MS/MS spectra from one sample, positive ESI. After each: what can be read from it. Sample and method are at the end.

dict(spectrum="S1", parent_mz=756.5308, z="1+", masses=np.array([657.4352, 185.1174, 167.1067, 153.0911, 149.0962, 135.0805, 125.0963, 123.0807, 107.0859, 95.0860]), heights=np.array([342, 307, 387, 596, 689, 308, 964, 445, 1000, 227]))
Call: Candidate ion formulas, none certain: C47H70N3O5+ (91% of fragment height). Small ions: 149.0962 C10H13O+, 135.0805 C9H11O+, 125.0963 C8H13O+, 123.0807 C8H11O+, 107.0859 C8H11+, 95.0860 C7H11+. Elutes at 895 s.

dict(spectrum="S2", parent_mz=761.4828, z="1+", masses=np.array([761.4803, 743.4576, 729.4548, 699.4446, 685.4655, 629.4054, 585.4165, 483.3101, 251.1255, 237.1098]), heights=np.array([1000, 22, 301, 117, 29, 12, 13, 12, 38, 39]), ann=["C41H70NaO11+ precursor", "", "C40H66NaO10+", "C39H64NaO9+", "C39H66NaO8+", "", "C36H57O6+", "C28H44NaO5+", "C12H20NaO4+", "C11H18NaO4+"])
Call: Tentatively COC1CC(CC2CCC(C)C(C(C)C(=O)O)O2)OC2(OC(C)(C3CCC(C)(C4OC(C5OC(CO)(OC)C(C)CC5C)CC4C)O3)CC2C)C1C or a related isomer (C41H70O11, [M+Na]+). Elutes at 892 s.
Chance of each structure for C41H70O11 [M+Na]+: COC1CC(CC2CCC(C)C(C(C)C(=O)O)O2)OC2(OC(C)(C3CCC(C)(C4OC(C5OC(CO)(OC)C(C)CC5C)CC4C)O3)CC2C)C1C, p=0.09 | COC1CC(CC2CCC(C)C(C(C)C(=O)O)O2)OC2(OC(C)(C3CCC(C)(C4OC(C5OC(OC)(OC)C(C)CC5C)CC4C)O3)CC2C)C1C (in silico), p=0.04 | other, p=0.87

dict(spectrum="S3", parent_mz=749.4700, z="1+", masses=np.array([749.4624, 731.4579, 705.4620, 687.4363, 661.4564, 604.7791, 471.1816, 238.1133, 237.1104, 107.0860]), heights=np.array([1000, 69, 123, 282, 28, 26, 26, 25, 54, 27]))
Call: Small ions: 107.0860 C8H11+. Elutes at 896 s.

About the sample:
Organism or sample type: Streptomyces scabies
MS platform: Q Exactive
Sample metadata: extract: methanol; medium: MYM; genotype: wild type
Study: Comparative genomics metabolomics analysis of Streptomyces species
